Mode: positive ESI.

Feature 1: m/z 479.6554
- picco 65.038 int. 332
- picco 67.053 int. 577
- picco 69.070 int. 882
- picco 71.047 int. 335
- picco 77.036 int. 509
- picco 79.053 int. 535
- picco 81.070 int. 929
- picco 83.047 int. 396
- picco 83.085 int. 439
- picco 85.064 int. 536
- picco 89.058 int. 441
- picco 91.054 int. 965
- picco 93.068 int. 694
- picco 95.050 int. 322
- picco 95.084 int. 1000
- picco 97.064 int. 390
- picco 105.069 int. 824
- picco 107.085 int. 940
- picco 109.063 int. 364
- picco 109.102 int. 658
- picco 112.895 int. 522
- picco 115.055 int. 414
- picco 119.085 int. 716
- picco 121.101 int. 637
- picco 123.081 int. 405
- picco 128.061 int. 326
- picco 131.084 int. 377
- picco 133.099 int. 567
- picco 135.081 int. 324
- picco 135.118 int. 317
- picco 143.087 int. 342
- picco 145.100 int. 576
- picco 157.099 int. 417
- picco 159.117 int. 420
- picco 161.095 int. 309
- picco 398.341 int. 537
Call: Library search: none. No formula scored well. Fragments with one fitting formula: 159.117 C12H15+, 123.081 C8H11O+, 121.101 C9H13+, 107.085 C8H11+, 81.070 C6H9+, 69.070 C5H9+. Eluted at 10.8 min.

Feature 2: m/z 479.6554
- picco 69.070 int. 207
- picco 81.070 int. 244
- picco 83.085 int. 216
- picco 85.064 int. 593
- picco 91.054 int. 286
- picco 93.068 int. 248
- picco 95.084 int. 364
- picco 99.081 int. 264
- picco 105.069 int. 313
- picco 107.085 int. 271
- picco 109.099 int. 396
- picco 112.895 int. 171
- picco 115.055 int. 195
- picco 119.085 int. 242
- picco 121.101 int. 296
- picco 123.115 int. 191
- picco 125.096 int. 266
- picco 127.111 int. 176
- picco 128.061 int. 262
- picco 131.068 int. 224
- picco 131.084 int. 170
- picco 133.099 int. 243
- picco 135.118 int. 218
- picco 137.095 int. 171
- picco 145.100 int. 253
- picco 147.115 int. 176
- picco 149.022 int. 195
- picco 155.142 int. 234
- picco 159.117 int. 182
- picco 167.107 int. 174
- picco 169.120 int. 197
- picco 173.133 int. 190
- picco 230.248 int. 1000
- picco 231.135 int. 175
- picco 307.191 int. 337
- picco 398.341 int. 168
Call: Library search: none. No formula scored well. Fragments with one fitting formula: 173.133 C13H17+, 159.117 C12H15+, 121.101 C9H13+, 107.085 C8H11+, 99.081 C6H11O+, 81.070 C6H9+, 69.070 C5H9+. Eluted at 11.0 min.

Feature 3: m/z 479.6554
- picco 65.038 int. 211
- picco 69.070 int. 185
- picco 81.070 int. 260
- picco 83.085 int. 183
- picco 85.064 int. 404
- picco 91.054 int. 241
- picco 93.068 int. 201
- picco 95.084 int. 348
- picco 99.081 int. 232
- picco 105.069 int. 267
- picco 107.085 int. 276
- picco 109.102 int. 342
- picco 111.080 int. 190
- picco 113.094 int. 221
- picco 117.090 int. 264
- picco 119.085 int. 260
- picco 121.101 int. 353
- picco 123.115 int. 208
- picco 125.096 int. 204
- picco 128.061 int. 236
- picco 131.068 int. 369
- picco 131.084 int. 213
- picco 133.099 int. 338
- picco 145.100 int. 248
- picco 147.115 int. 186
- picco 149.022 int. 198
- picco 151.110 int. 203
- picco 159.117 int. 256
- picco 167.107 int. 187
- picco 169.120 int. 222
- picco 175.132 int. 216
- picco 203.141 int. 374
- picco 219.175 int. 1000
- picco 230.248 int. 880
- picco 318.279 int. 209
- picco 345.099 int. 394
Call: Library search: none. No formula scored well. Fragments with one fitting formula: 159.117 C12H15+, 121.101 C9H13+, 107.085 C8H11+, 99.081 C6H11O+, 81.070 C6H9+, 69.070 C5H9+. Eluted at 11.0 min.

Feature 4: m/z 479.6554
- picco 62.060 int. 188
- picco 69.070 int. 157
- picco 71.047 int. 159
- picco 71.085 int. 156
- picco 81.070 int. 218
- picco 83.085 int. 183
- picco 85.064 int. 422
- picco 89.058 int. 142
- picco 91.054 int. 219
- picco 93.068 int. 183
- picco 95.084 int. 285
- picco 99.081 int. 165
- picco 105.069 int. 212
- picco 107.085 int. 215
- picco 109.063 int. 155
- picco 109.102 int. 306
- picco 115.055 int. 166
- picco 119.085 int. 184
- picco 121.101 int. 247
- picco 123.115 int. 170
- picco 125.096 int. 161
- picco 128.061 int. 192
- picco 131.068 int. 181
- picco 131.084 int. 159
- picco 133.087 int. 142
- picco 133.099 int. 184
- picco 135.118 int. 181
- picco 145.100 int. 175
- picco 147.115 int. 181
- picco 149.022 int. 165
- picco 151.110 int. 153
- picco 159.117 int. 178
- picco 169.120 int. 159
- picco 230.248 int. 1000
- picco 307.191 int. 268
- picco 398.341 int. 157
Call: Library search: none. No formula scored well. Fragments with one fitting formula: 159.117 C12H15+, 121.101 C9H13+, 107.085 C8H11+, 99.081 C6H11O+, 81.070 C6H9+, 69.070 C5H9+, 62.060 C2H8NO+. Eluted at 11.0 min.

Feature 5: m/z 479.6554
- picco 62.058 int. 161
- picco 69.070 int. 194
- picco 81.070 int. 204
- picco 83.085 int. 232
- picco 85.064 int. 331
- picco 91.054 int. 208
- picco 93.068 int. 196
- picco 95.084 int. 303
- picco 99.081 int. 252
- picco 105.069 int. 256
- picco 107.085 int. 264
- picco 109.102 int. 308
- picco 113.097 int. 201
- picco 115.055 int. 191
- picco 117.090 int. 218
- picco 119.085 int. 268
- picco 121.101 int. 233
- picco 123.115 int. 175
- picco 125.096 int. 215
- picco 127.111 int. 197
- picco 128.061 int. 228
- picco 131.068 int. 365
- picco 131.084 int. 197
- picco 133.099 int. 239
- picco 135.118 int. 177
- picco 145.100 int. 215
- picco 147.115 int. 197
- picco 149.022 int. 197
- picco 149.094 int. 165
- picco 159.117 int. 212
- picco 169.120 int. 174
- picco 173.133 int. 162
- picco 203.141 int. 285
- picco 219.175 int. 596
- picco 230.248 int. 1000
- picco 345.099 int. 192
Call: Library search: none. No formula scored well. Fragments with one fitting formula: 173.133 C13H17+, 159.117 C12H15+, 121.101 C9H13+, 107.085 C8H11+, 99.081 C6H11O+, 81.070 C6H9+, 69.070 C5H9+. Eluted at 11.0 min.

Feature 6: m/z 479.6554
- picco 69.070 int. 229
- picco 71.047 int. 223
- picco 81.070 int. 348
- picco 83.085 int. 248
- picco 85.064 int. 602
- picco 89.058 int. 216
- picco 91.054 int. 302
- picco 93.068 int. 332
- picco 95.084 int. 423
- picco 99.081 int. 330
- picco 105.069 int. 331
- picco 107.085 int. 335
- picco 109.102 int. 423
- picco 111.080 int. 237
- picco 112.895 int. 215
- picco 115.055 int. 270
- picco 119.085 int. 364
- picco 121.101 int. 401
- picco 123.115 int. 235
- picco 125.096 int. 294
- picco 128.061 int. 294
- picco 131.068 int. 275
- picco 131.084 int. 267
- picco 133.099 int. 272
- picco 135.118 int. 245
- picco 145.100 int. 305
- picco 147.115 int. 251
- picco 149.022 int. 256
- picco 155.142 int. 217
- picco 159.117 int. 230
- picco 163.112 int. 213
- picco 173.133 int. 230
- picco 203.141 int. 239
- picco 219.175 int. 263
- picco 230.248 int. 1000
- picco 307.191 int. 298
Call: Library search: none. No formula scored well. Fragments with one fitting formula: 173.133 C13H17+, 163.112 C11H15O+, 159.117 C12H15+, 121.101 C9H13+, 107.085 C8H11+, 99.081 C6H11O+, 81.070 C6H9+, 69.070 C5H9+. Eluted at 11.0 min.

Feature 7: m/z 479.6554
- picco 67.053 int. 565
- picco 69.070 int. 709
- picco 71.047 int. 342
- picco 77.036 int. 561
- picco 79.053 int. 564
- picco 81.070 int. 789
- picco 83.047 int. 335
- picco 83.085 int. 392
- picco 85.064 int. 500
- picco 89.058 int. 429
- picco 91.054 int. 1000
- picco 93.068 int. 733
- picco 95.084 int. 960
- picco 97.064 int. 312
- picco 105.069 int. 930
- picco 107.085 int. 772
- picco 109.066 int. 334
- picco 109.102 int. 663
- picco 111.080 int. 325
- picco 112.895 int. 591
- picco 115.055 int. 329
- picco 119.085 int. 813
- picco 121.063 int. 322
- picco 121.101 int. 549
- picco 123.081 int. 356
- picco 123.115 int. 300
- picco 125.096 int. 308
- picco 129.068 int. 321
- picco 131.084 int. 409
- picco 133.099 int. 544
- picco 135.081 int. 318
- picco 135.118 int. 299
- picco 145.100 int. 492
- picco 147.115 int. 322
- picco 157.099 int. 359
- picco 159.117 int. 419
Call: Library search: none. No formula scored well. Fragments with one fitting formula: 159.117 C12H15+, 123.081 C8H11O+, 121.101 C9H13+, 107.085 C8H11+, 81.070 C6H9+, 69.070 C5H9+. Eluted at 10.9 min.

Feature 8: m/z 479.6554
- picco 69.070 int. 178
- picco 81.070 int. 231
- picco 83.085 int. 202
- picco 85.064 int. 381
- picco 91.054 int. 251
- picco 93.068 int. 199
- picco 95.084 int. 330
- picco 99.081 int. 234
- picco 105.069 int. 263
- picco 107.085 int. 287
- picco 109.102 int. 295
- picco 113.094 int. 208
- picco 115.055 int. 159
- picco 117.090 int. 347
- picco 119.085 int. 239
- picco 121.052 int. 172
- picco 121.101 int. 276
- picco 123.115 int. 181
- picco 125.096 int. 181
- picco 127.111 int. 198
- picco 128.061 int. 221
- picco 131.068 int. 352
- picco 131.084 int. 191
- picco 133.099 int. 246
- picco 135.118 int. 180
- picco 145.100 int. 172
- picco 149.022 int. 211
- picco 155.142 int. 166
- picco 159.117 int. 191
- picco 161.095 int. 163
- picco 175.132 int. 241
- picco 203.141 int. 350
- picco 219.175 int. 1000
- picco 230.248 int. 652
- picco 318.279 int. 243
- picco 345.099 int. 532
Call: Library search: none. No formula scored well. Fragments with one fitting formula: 159.117 C12H15+, 121.101 C9H13+, 107.085 C8H11+, 99.081 C6H11O+, 81.070 C6H9+, 69.070 C5H9+. Eluted at 11.0 min.

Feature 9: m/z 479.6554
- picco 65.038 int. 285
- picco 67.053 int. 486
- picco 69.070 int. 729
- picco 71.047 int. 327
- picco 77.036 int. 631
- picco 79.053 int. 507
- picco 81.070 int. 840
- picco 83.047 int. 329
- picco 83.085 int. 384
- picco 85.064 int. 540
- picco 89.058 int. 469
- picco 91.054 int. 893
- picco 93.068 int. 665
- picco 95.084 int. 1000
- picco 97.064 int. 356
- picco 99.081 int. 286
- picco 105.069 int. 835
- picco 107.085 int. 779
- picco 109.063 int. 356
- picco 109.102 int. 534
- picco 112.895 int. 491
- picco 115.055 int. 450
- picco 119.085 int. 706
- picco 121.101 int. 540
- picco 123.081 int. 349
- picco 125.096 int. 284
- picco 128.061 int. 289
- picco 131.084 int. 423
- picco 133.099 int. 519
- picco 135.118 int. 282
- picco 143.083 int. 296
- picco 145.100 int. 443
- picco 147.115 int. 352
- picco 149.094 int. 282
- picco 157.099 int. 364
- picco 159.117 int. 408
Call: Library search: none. No formula scored well. Fragments with one fitting formula: 159.117 C12H15+, 123.081 C8H11O+, 121.101 C9H13+, 107.085 C8H11+, 99.081 C6H11O+, 81.070 C6H9+, 69.070 C5H9+. Eluted at 10.9 min.

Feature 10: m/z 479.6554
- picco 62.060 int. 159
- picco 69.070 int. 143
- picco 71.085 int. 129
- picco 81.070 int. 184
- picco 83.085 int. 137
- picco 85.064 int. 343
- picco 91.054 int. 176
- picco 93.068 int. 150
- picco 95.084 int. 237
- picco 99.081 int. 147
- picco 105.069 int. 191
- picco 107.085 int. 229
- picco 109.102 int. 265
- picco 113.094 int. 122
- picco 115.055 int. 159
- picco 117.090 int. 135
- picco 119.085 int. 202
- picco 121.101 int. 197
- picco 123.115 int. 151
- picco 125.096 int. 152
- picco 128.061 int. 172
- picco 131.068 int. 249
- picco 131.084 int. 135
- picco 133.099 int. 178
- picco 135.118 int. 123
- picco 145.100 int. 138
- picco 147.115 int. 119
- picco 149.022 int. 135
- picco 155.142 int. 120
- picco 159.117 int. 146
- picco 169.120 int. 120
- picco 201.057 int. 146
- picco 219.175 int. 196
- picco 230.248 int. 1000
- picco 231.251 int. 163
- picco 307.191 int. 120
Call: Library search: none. No formula scored well. Fragments with one fitting formula: 159.117 C12H15+, 121.101 C9H13+, 107.085 C8H11+, 99.081 C6H11O+, 81.070 C6H9+, 69.070 C5H9+, 62.060 C2H8NO+. Eluted at 11.0 min.

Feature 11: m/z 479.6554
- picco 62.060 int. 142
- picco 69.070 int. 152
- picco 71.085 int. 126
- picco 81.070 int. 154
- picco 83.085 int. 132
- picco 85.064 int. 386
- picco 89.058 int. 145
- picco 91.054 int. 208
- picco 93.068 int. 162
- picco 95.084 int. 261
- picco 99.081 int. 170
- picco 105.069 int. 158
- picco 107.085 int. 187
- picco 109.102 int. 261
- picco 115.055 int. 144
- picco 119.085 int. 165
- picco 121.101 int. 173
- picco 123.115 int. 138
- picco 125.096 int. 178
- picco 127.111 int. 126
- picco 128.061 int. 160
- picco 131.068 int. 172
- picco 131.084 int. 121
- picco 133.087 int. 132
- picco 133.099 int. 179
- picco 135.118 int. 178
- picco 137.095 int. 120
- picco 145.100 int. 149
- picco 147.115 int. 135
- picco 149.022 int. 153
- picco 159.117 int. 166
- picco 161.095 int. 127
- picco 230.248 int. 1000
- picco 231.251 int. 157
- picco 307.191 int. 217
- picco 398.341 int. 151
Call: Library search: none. No formula scored well. Fragments with one fitting formula: 159.117 C12H15+, 121.101 C9H13+, 107.085 C8H11+, 99.081 C6H11O+, 81.070 C6H9+, 69.070 C5H9+, 62.060 C2H8NO+. Eluted at 11.0 min.

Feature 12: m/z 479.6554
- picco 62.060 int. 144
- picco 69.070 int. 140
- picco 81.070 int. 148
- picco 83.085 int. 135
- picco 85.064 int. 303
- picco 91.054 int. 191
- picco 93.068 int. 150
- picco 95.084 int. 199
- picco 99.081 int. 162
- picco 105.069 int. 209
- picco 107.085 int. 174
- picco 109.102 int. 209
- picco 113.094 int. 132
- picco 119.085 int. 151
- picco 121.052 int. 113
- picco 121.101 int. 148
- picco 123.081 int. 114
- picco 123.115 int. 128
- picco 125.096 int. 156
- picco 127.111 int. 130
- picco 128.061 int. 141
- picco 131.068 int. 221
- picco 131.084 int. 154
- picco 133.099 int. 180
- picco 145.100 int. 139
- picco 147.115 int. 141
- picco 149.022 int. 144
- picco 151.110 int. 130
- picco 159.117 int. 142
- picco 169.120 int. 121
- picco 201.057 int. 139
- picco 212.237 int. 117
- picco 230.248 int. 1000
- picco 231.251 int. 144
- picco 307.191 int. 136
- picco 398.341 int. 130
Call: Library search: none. No formula scored well. Fragments with one fitting formula: 159.117 C12H15+, 123.081 C8H11O+, 121.101 C9H13+, 107.085 C8H11+, 99.081 C6H11O+, 81.070 C6H9+, 69.070 C5H9+, 62.060 C2H8NO+. Eluted at 11.0 min.

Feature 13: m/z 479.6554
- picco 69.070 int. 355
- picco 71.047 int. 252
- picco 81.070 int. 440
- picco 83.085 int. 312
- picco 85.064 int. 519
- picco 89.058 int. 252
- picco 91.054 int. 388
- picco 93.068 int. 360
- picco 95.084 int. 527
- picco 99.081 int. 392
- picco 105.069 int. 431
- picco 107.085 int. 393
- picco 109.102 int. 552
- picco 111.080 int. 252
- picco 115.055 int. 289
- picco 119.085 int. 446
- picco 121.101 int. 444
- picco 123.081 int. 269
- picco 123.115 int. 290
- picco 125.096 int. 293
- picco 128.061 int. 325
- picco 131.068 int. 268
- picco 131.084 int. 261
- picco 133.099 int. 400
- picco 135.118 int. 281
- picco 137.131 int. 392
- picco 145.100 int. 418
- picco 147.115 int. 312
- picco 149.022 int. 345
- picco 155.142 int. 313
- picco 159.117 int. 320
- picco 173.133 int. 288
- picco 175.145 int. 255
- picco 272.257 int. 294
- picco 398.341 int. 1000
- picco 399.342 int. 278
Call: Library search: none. No formula scored well. Fragments with one fitting formula: 173.133 C13H17+, 159.117 C12H15+, 123.081 C8H11O+, 121.101 C9H13+, 107.085 C8H11+, 99.081 C6H11O+, 81.070 C6H9+, 69.070 C5H9+. Eluted at 10.8 min.

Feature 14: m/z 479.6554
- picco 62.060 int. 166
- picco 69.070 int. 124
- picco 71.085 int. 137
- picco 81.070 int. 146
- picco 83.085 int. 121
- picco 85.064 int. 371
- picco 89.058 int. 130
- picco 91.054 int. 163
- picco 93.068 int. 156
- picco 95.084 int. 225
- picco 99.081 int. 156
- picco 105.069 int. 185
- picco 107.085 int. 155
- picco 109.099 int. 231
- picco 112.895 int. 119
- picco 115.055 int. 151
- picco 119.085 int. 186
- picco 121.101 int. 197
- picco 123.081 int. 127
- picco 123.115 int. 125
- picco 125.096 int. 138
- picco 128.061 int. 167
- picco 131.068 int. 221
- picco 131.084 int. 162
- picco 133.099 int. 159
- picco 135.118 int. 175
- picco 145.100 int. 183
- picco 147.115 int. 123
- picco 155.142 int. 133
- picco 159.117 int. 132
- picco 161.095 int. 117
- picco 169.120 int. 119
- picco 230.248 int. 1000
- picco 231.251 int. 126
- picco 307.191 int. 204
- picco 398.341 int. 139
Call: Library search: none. No formula scored well. Fragments with one fitting formula: 159.117 C12H15+, 123.081 C8H11O+, 121.101 C9H13+, 107.085 C8H11+, 99.081 C6H11O+, 81.070 C6H9+, 69.070 C5H9+, 62.060 C2H8NO+. Eluted at 11.0 min.

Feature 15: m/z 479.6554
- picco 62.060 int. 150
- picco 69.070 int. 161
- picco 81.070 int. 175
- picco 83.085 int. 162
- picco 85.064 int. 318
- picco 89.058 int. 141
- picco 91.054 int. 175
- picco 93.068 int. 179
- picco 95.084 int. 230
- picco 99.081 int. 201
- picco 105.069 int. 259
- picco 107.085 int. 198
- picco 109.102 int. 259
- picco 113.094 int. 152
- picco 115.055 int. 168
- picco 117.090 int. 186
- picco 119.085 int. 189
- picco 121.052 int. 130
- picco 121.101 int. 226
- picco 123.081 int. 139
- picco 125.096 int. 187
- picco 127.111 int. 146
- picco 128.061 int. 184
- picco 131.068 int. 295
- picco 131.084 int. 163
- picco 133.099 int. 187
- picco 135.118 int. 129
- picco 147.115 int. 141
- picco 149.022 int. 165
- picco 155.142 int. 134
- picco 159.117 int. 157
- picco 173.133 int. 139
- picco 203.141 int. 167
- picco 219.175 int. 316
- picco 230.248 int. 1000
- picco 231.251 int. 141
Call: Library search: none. No formula scored well. Fragments with one fitting formula: 159.117 C12H15+, 123.081 C8H11O+, 121.101 C9H13+, 107.085 C8H11+, 99.081 C6H11O+, 81.070 C6H9+, 69.070 C5H9+, 62.060 C2H8NO+. Eluted at 11.0 min.

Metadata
Organism listed for the study: Water
Method: in-house method, reversed-phase LC-HRMS
Material: river water passive sampler extract
Tags: Network
